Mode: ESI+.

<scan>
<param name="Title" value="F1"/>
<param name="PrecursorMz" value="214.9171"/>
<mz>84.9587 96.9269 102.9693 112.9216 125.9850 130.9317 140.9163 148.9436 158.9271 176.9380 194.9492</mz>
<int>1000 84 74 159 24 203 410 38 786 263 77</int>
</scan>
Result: Likely inorganic or metal-containing ion. tR 0.2 min.

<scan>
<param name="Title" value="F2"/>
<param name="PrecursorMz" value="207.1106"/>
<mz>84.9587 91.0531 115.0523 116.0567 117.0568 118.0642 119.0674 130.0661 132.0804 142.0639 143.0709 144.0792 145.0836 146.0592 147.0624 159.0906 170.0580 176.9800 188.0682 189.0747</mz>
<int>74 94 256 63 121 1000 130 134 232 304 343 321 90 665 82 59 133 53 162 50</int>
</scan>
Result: Fragments with one fitting formula: 159.0906 C10H11N2+, 132.0804 C9H10N+, 118.0642 C8H8N+, 91.0531 C7H7+. tR 1.0 min.

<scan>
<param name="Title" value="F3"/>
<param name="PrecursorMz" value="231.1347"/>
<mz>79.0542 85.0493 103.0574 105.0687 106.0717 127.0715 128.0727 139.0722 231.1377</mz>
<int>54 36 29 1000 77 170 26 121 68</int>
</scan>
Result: Likely formula C11H14N6 ([M+H]+, ion C11H15N6+). Likely class: Benzene and substituted derivatives. tR 3.7 min.
Chance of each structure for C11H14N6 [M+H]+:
  2-N-[(2-methylphenyl)methyl]-1,3,5-triazine-2,4,6-triamine, Cc1ccccc1CNc1nc(N)nc(N)n1, p=0.50
  2-N-[(4-methylphenyl)methyl]-1,3,5-triazine-2,4,6-triamine, Cc1ccc(CNc2nc(N)nc(N)n2)cc1, p=0.04
  none of these, p=0.46
Peak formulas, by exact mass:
  m/z 79.0542 C6H7+

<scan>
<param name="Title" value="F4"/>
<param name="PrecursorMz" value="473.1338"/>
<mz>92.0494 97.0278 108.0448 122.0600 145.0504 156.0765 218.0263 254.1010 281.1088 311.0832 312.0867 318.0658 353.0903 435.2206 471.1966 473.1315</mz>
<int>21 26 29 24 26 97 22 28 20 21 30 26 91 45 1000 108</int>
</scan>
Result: Likely formula C18H24N4O9S ([M+H]+, ion C18H25N4O9S+). Much of the strong signal is not assigned to this ion. tR 3.8 min.

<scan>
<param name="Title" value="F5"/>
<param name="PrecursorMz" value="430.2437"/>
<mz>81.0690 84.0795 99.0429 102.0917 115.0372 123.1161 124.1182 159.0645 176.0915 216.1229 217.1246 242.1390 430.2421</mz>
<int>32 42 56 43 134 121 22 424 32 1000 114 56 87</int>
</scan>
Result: [M+H]+ of C21H35NO8, probably COC(=O)CCC(=O)OCCN1C(C)(C)CC(OC(=O)CCC(=O)OC)CC1(C)C. Likely class: Carboxylic acids and derivatives. tR 4.0 min.
Chance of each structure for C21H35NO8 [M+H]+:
  COC(=O)CCC(=O)OCCN1C(C)(C)CC(OC(=O)CCC(=O)OC)CC1(C)C, p=0.78
  none of these, p=0.22
Peak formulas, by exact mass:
  m/z 430.2421 precursor
  m/z 242.1390 C12H20NO4+
  m/z 216.1229 C10H18NO4+
  m/z 159.0645 C7H11O4+
  m/z 123.1161 C9H15+
  m/z 102.0917 C5H12NO+
  m/z 99.0429 C5H7O2+
  m/z 84.0795 C5H10N+ tetrahydropyridinium (piperidine type)

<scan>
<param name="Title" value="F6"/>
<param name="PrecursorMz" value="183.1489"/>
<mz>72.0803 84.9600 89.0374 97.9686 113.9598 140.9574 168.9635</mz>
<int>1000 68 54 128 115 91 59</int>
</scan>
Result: Best ion formula, uncertain: C10H19N2O+. tR 4.2 min.
Peak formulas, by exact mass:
  m/z 89.0374 C7H5+ loss of C3H14N2O
  m/z 72.0803 C4H10N+

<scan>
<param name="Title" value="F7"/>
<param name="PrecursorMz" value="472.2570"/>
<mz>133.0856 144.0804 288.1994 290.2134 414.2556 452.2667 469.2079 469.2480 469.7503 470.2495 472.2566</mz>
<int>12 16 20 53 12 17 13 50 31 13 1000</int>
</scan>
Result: Fragments with one fitting formula: 144.0804 C10H10N+, 133.0856 C6H13O3+. tR 4.4 min.

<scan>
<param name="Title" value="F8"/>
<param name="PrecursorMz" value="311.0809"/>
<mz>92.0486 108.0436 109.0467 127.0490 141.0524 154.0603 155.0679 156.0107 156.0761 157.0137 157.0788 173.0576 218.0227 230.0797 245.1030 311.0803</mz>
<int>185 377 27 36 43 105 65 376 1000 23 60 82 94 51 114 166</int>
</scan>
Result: [M+H]+ of C12H14N4O4S, probably Sulfadimethoxine, COc1cc(NS(=O)(=O)c2ccc(N)cc2)nc(OC)n1. tR 4.4 min.
Chance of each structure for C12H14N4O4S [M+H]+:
  Sulfadimethoxine, COc1cc(NS(=O)(=O)c2ccc(N)cc2)nc(OC)n1, p=0.79
  sulphamoprine, COc1cc(OC)nc(NS(=O)(=O)c2ccc(N)cc2)n1, p=0.09
  Sulfadoxine, COc1ncnc(NS(=O)(=O)c2ccc(N)cc2)c1OC, p=0.05
  none of these, p=0.07
Peak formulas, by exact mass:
  m/z 311.0803 precursor
  m/z 245.1030 C12H13N4O2+ loss of H2O2S
  m/z 218.0227 C6H8N3O4S+ loss of C6H7N
  m/z 156.0761 C6H10N3O2+
  m/z 156.0107 C6H6NO2S+
  m/z 154.0603 C6H8N3O2+
  m/z 108.0436 C6H6NO+
  m/z 92.0486 C6H6N+

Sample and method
Source: Homo sapiens
Instrument: maXis
Preparation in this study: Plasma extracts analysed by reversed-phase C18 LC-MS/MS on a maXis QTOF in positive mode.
Material: blood plasma
Method: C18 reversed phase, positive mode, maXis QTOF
Data set: ONR - Human-Plasma - QTOF
